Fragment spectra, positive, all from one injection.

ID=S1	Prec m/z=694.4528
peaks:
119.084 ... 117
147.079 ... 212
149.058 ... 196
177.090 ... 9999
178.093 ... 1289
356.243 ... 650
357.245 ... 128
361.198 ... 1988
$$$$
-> Likely Piperonyl butoxide, CCCCOCCOCCOCc1cc2c(cc1CCC)OCO2 (C19H30O5, [2M+NH4]+). Class: Benzodioxoles. Another ion of the same compound would help confirm this. Eluted at 454 s.
Peak assignments: 177.090 = C11H13O2+ | 356.243 = C19H34NO5+ | 361.198 = C21H29O5+

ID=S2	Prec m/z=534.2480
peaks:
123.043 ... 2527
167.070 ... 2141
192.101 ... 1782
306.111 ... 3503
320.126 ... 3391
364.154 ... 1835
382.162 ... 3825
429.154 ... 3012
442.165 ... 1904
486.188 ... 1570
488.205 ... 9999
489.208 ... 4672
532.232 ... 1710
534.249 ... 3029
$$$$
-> Ion formula probably C31H36NO7+. Eluted at 397 s.
Peak assignments: 167.070 = C9H11O3+ | 192.101 = C11H14NO2+ | 306.111 = C19H16NO3+ | 320.126 = C20H18NO3+ | 364.154 = C22H22NO4+ | 382.162 = C22H24NO5+ | 486.188 = C29H28NO6+ (C2H8O lost) | 488.205 = C29H30NO6+ (C2H6O lost) | 534.249 = C31H36NO7+ (precursor)

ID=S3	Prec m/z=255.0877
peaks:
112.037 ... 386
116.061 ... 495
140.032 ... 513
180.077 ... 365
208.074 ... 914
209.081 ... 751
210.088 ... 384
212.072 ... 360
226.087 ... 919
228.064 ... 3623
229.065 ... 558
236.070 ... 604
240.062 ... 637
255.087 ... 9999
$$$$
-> Neutral losses: CH2O2 to 209.081. Ranked ion formulas (unconfirmed): C12H16ClN2O2+ (91% of fragment height). If right, neutral C12H15ClN2O2, [M+H]+. Under C12H16ClN2O2+: fragments: 209.081 C11H14ClN2+, 112.037 C5H6NO2+. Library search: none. Eluted at 372 s.

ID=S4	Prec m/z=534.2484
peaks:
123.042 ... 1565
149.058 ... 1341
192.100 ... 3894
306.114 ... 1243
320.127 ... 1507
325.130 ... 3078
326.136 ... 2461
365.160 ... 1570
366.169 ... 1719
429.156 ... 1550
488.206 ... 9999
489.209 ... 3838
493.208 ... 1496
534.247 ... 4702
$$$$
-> Ion formula probably C31H36NO7+. Eluted at 390 s.
Peak assignments: 149.058 = C9H9O2+ | 192.100 = C11H14NO2+ | 320.127 = C20H18NO3+ | 326.136 = C19H20NO4+ | 366.169 = C22H24NO4+ | 488.206 = C29H30NO6+ (C2H6O lost) | 534.247 = C31H36NO7+ (precursor)

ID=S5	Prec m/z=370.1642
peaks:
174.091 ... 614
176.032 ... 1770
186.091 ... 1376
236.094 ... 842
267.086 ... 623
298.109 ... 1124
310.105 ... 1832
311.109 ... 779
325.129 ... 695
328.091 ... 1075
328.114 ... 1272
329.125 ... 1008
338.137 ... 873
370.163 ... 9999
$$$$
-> Neutral losses: CH4O to 338.137, C3H6 to 328.114. No confident formula. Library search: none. Eluted at 376 s.

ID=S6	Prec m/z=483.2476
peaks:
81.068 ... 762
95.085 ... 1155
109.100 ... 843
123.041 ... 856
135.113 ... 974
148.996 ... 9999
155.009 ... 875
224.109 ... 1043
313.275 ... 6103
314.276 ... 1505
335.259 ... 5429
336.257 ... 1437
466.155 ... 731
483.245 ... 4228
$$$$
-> C23H41NaO7P+; most likely C23H41O7P as [M+Na]+. No structure assigned. Eluted at 424 s.

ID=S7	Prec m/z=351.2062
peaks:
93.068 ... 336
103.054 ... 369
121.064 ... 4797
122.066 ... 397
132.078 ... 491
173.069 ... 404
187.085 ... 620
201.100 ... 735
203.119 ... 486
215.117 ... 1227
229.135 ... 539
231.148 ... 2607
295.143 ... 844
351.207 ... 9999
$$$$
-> C22H27N2O2+; most likely C22H26N2O2 as [M+H]+. No structure assigned. Eluted at 419 s.
Peak assignments: 93.068 = C7H9+ | 103.054 = C8H7+ | 121.064 = C8H9O+ | 132.078 = C9H10N+ | 173.069 = C10H9N2O+ | 187.085 = C11H11N2O+ | 201.100 = C12H13N2O+ | 215.117 = C13H15N2O+ | 231.148 = C14H19N2O+ | 295.143 = C18H19N2O2+ (C4H8 lost) | 351.207 = C22H27N2O2+ (precursor)

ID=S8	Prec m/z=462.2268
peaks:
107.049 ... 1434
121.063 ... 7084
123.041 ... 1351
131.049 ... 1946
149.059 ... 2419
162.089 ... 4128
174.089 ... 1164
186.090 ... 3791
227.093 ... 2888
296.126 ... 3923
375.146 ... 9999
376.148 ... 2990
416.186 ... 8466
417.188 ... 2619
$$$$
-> C28H32NO5+; most likely C28H31NO5 as [M+H]+. No structure assigned. Eluted at 406 s.
Peak assignments: 107.049 = C7H7O+ | 121.063 = C8H9O+ | 149.059 = C9H9O2+ | 162.089 = C10H12NO+ | 174.089 = C11H12NO+ | 186.090 = C12H12NO+ | 296.126 = C18H18NO3+ | 416.186 = C26H26NO4+ (C2H6O lost)

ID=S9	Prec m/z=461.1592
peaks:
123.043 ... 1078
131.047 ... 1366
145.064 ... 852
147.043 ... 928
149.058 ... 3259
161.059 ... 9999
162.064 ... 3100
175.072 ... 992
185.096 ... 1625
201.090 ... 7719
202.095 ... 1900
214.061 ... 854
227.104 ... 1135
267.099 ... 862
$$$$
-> Ion formula probably C27H25O7+. Eluted at 380 s.
Peak assignments: 145.064 = C10H9O+ | 147.043 = C9H7O2+ | 149.058 = C9H9O2+ | 161.059 = C10H9O2+ | 175.072 = C11H11O2+ | 185.096 = C13H13O+ | 201.090 = C13H13O2+ | 227.104 = C15H15O2+ | 267.099 = C17H15O3+

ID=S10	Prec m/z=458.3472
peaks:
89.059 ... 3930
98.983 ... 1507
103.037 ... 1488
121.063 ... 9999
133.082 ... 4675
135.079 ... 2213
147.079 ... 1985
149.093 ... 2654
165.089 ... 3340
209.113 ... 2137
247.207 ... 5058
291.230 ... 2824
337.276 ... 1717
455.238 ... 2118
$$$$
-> Ion formula probably C25H48NO6+. Eluted at 463 s.
Peak assignments: 103.037 = C4H7O3+ | 121.063 = C8H9O+ | 135.079 = C9H11O+ | 147.079 = C10H11O+ | 149.093 = C10H13O+ | 165.089 = C10H13O2+ | 209.113 = C12H17O3+
Candidates for C25H44O6 [M+NH4]+, with the chance of each: CCCCCCCCCc1ccc(OCCOCCOCCOCCOCCO)cc1: 39% | none of these: 61%

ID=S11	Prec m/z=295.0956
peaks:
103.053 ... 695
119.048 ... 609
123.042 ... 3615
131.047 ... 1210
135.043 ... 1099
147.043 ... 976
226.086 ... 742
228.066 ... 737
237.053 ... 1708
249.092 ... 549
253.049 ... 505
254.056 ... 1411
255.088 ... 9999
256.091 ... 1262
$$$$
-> Ion formula C18H15O4+; adduct and structure open. A better scan would help confirm this. Some main peaks are unassigned, so the spectrum may be mixed. Eluted at 375 s.

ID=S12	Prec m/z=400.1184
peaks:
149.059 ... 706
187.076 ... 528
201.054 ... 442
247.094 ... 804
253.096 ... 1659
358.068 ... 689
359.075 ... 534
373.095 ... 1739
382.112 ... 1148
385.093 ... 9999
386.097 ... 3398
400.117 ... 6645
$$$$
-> Ranked ion formulas (unconfirmed): C21H22NO5S+ (92% of fragment height). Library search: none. Eluted at 396 s.

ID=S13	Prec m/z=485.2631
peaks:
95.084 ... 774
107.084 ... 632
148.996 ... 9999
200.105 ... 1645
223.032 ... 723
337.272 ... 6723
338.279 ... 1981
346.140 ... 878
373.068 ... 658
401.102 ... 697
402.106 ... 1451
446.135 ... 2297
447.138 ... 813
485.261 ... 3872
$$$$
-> [M+Na]+ of C23H43O7P; a weak lead is CCCCCC=CCC=CCCCCCCCC(=O)OCC(O)COP(=O)(O)OCC or something close to it. Class: Glycerophospholipids. Eluted at 444 s.
Peak assignments: 107.084 = C8H11+ | 148.996 = C2H7NaO4P+ | 337.272 = C21H37O3+ | 485.261 = C23H43NaO7P+ (precursor)
Candidates for C23H43O7P [M+Na]+, with the chance of each: CCCCCC=CCC=CCCCCCCCC(=O)OCC(O)COP(=O)(O)OCC: 35% | CCCCCC=CCC=CCCCCCCCC(=O)OCC(O)COP(=O)(OC)OC (in silico): 7% | none of these: 58%

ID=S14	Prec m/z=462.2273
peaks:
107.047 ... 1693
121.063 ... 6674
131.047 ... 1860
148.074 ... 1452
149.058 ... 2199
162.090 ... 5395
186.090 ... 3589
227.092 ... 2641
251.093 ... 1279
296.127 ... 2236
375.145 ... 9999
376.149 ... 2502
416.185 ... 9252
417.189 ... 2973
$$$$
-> C28H32NO5+; most likely C28H31NO5 as [M+H]+. No structure assigned. Eluted at 404 s.
Peak assignments: 107.047 = C7H7O+ | 121.063 = C8H9O+ | 148.074 = C9H10NO+ | 149.058 = C9H9O2+ | 162.090 = C10H12NO+ | 186.090 = C12H12NO+ | 296.127 = C18H18NO3+ | 416.185 = C26H26NO4+ (C2H6O lost)

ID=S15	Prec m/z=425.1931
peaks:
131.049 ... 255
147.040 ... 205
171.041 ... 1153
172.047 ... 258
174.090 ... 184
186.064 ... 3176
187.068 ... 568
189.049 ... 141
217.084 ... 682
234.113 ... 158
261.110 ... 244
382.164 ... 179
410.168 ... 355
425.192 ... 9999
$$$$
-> C23H30NaO6+; most likely C23H30O6 as [M+Na]+. No structure assigned. Class: Benzene and substituted derivatives. Eluted at 391 s.
Peak assignments: 147.040 = C7H8NaO2+ | 189.049 = C9H10NaO3+ | 217.084 = C13H13O3+ | 425.192 = C23H30NaO6+ (precursor)
Candidates for C23H30O6 [M+Na]+, with the chance of each: CC=Cc1ccc(OC(C)C(OC)c2cc(OC)c(OC)c(OC)c2)c(OC)c1 (in silico): 13% | C=CCc1cc(OC)c(OC(C)Cc2cc(OC)c(OC)c(OC)c2)c(OC)c1: 8% | none of these: 79%

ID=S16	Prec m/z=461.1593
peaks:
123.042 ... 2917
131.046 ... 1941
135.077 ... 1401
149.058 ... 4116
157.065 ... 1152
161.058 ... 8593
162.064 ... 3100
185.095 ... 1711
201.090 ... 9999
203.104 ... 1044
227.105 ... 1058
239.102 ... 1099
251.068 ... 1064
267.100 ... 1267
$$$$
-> Ion formula probably C27H25O7+. Eluted at 377 s.
Peak assignments: 135.077 = C9H11O+ | 149.058 = C9H9O2+ | 157.065 = C11H9O+ | 161.058 = C10H9O2+ | 185.095 = C13H13O+ | 201.090 = C13H13O2+ | 203.104 = C13H15O2+ | 227.105 = C15H15O2+ | 239.102 = C16H15O2+ | 251.068 = C16H11O3+ | 267.100 = C17H15O3+

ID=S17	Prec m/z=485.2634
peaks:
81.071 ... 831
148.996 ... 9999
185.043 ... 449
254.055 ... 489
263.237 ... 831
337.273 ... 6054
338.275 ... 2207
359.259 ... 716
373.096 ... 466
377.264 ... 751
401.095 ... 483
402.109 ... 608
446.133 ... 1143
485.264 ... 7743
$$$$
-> [M+Na]+ of C23H43O7P; a weak lead is CCCCCC=CCC=CCCCCCCCC(=O)OCC(O)COP(=O)(O)OCC or something close to it. Class: Glycerophospholipids. Eluted at 449 s.
Peak assignments: 81.071 = C6H9+ | 148.996 = C2H7NaO4P+ | 263.237 = C18H31O+ | 337.273 = C21H37O3+ | 485.264 = C23H43NaO7P+ (precursor)
Candidates for C23H43O7P [M+Na]+, with the chance of each: CCCCCC=CCC=CCCCCCCCC(=O)OCC(O)COP(=O)(O)OCC: 35% | CCCCCC=CCC=CCCCCCCCC(=O)OCC(O)COP(=O)(OC)OC (in silico): 7% | none of these: 58%

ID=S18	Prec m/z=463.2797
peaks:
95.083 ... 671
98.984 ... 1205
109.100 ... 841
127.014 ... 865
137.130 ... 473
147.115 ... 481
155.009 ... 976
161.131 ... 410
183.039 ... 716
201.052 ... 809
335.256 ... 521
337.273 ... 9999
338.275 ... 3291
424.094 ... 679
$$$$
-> [M+H]+ of C23H43O7P; a weak lead is CCCCCC=CCC=CCCCCCCCC(=O)OCC(O)COP(=O)(O)OCC or something close to it. Class: Glycerophospholipids. Eluted at 444 s.
Peak assignments: 95.083 = C7H11+ | 98.984 = H4O4P+ | 109.100 = C8H13+ | 127.014 = C2H8O4P+ | 137.130 = C10H17+ | 147.115 = C11H15+ | 161.131 = C12H17+ | 183.039 = C5H12O5P+ | 335.256 = C21H35O3+ | 337.273 = C21H37O3+
Candidates for C23H43O7P [M+H]+, with the chance of each: CCCCCC=CCC=CCCCCCCCC(=O)OCC(O)COP(=O)(O)OCC: 41% | CCCCCC=CCC=CCCCCCCCC(=O)OC(CO)COP(=O)(O)OCC (in silico): 5% | none of these: 54%

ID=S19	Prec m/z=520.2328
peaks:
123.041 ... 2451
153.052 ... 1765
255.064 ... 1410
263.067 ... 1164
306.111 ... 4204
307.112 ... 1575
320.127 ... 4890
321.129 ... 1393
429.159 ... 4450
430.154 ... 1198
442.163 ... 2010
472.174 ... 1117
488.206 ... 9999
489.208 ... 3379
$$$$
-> Neutral losses: CH4O to 488.206. Ranked ion formulas (unconfirmed): C27H38NO7S+ (100% of fragment height). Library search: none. Eluted at 370 s.

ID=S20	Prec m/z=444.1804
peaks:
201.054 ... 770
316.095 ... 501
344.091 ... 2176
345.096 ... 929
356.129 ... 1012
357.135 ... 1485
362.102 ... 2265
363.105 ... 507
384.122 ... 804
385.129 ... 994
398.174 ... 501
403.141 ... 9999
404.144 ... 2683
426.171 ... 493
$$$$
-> Ion formula probably C27H26NO5+. Eluted at 397 s.
Peak assignments: 201.054 = C12H9O3+ | 316.095 = C20H14NO3+ | 344.091 = C21H14NO4+ | 362.102 = C21H16NO5+ (C6H10 lost) | 384.122 = C24H18NO4+ (C3H8O lost) | 398.174 = C26H24NO3+ (CH2O2 lost)

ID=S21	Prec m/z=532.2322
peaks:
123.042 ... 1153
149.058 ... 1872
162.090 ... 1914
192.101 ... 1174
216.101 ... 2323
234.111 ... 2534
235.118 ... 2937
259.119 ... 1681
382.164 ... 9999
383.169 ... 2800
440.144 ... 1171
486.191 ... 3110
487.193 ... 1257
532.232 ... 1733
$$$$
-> Neutral losses: C2H6O to 486.191. Ranked ion formulas (unconfirmed): C19H38N3O14+ (100% of fragment height). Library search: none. Eluted at 409 s.

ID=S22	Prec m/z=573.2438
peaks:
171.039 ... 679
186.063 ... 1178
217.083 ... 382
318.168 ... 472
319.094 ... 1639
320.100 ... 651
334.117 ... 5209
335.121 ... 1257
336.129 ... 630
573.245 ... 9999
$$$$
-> Ion formula probably C32H38NaO8+. Eluted at 436 s.
Peak assignments: 171.039 = C9H8NaO2+ | 573.245 = C32H38NaO8+ (precursor)

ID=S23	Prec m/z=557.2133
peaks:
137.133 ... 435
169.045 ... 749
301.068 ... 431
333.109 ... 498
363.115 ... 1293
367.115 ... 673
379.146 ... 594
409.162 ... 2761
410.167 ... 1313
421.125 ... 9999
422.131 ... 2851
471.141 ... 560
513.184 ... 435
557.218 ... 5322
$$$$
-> Ranked ion formulas (unconfirmed): C31H34NaO8+ (93% of fragment height). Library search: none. Eluted at 467 s.

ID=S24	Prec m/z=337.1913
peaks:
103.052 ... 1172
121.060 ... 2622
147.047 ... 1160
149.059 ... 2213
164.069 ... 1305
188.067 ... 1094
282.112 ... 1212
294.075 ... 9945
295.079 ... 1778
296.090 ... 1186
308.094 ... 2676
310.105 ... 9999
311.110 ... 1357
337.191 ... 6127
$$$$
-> Ion formula probably C21H25N2O2+. A better scan would help confirm this. Some main peaks are unassigned, so the spectrum may be mixed. Eluted at 403 s.

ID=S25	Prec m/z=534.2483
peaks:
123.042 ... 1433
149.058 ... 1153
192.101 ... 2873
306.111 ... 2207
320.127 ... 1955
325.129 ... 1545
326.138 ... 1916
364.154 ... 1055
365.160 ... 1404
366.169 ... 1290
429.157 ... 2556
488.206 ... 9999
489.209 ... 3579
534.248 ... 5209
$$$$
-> Ion formula probably C31H36NO7+. Eluted at 388 s.
Peak assignments: 149.058 = C9H9O2+ | 192.101 = C11H14NO2+ | 306.111 = C19H16NO3+ | 320.127 = C20H18NO3+ | 326.138 = C19H20NO4+ | 364.154 = C22H22NO4+ | 366.169 = C22H24NO4+ | 488.206 = C29H30NO6+ (C2H6O lost) | 534.248 = C31H36NO7+ (precursor)

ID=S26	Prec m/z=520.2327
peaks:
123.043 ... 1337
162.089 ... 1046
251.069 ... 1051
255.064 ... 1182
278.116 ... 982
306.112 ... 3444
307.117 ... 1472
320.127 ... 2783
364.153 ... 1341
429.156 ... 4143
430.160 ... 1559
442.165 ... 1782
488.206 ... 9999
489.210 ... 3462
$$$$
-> Neutral losses: CH4O to 488.206. Ranked ion formulas (unconfirmed): C27H38NO7S+ (100% of fragment height). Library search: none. Eluted at 375 s.

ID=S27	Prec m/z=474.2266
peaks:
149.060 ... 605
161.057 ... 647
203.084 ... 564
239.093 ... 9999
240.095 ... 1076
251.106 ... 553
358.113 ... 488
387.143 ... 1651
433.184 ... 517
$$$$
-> Ranked ion formulas (unconfirmed): C29H32NO5+ (100% of fragment height). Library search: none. Eluted at 437 s.

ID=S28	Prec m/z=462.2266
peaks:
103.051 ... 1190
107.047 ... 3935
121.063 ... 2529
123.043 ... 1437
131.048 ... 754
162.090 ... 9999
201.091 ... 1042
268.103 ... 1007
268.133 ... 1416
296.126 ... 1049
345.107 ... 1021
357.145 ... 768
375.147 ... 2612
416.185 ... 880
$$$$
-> C28H32NO5+; most likely C28H31NO5 as [M+H]+. No structure assigned. A better scan would help confirm this. Eluted at 402 s.
Peak assignments: 103.051 = C8H7+ | 107.047 = C7H7O+ | 121.063 = C8H9O+ | 162.090 = C10H12NO+ | 201.091 = C13H13O2+ | 268.133 = C17H18NO2+ | 296.126 = C18H18NO3+ | 345.107 = C22H17O4+ | 357.145 = C24H21O3+ | 416.185 = C26H26NO4+ (C2H6O lost)

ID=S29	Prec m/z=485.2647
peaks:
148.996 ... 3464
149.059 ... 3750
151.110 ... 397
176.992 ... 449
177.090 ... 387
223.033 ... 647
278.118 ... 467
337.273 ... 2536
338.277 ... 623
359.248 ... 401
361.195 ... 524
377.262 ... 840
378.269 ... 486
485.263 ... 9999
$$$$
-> [M+Na]+ of C23H43O7P; a weak lead is CCCCCC=CCC=CCCCCCCCC(=O)OCC(O)COP(=O)(O)OCC or something close to it. Class: Glycerophospholipids. Eluted at 451 s.
Peak assignments: 148.996 = C2H7NaO4P+ | 149.059 = C9H9O2+ | 151.110 = C10H15O+ | 177.090 = C11H13O2+ | 337.273 = C21H37O3+ | 359.248 = C21H36NaO3+ | 485.263 = C23H43NaO7P+ (precursor)
Candidates for C23H43O7P [M+Na]+, with the chance of each: CCCCCC=CCC=CCCCCCCCC(=O)OCC(O)COP(=O)(O)OCC: 52% | CCCCCC=CCC=CCCCCCCCC(=O)OC(CO)COP(=O)(O)OCC (in silico): 5% | none of these: 43%

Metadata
Source given for the study: food metagenome
Instrument: maXis
Study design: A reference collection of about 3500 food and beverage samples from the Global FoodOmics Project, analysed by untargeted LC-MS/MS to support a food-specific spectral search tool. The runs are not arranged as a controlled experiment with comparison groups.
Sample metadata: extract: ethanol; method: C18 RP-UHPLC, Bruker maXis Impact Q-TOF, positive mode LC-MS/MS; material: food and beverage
Project: Global Foodomics dataset 3500
